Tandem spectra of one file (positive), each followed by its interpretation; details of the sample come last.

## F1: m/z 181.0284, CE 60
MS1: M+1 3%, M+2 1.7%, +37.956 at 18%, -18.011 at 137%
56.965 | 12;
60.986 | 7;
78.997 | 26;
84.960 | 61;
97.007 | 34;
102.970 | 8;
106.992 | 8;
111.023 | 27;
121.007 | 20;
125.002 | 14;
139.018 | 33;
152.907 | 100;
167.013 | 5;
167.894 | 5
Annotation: Reads as calcium adduct ion (CaC6H9N2O2+). tR 0.4 min.

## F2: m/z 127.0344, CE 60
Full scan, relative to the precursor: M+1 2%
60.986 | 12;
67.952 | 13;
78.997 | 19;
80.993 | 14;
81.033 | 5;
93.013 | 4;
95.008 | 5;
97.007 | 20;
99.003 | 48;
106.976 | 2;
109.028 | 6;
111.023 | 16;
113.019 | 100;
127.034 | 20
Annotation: Neutral losses: C2H4 to 99.003, C2H6O to 80.993. No confident formula. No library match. tR 0.4 min.

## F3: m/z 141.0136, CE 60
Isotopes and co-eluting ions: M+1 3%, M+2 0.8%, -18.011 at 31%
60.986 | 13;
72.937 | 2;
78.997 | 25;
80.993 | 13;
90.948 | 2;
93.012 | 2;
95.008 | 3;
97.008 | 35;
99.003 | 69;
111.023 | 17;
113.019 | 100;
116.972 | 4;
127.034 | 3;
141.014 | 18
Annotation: Neutral losses: CO to 113.019, C2H2O to 99.003, C2H4O2 to 80.993. No confident formula. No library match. tR 0.4 min.

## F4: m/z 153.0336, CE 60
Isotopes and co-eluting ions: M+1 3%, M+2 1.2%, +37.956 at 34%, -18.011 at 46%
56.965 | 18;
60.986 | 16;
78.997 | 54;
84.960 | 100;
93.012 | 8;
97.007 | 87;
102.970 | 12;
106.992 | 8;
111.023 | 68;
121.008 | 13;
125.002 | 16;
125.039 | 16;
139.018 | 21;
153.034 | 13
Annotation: Neutral losses: CO to 125.039, C2H4 to 125.002, CH4O to 121.008, C2H2O to 111.023. No confident formula. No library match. tR 0.4 min.

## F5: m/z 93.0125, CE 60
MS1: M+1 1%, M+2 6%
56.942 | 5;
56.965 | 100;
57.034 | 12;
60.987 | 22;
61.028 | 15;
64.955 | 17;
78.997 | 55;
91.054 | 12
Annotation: Neutral losses: CH4O to 60.987. No confident formula. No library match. tR 0.4 min.

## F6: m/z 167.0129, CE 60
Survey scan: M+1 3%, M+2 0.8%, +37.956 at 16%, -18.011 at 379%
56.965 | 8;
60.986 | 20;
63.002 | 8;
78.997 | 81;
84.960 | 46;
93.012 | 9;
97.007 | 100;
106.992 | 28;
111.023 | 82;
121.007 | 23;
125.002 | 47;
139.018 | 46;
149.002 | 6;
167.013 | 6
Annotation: Neutral losses: CO to 139.018, C2H2O to 125.002, CH2O2 to 121.007, C2H4O2 to 106.992. No confident formula. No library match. tR 0.4 min.

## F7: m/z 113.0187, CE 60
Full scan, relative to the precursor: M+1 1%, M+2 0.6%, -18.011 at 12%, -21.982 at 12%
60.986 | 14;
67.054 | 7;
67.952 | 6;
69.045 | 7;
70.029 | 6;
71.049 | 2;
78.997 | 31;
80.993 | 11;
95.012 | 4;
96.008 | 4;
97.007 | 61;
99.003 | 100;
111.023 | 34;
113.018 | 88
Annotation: Neutral losses: CH4O to 80.993. No confident formula. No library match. tR 0.4 min.

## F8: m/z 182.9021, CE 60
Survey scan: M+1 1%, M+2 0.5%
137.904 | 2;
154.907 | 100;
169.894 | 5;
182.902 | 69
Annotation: Likely inorganic or metal-containing ion. tR 0.4 min.

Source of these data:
Mass spectrometer: Thermo Q Exactive Orbitrap
Study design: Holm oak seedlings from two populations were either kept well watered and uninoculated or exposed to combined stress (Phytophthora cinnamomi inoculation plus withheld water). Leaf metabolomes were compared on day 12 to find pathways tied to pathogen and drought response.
Method: positive mode
Run type: standard
Material: cytokinins mix
This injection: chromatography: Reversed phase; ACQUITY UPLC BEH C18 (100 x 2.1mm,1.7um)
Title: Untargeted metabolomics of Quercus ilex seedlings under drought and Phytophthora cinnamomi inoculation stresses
